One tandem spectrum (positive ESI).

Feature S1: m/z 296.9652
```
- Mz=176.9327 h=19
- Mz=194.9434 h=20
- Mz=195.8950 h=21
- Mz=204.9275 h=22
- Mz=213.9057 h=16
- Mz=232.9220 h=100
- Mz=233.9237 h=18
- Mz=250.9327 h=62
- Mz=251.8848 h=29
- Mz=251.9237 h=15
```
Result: Likely inorganic or metal-containing ion. tR 8.5 min.

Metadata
Sample origin: Homo sapiens
Instrument: Q Exactive
Study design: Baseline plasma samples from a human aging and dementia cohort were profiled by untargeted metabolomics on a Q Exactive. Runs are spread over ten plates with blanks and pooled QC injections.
Material: blood plasma
Title: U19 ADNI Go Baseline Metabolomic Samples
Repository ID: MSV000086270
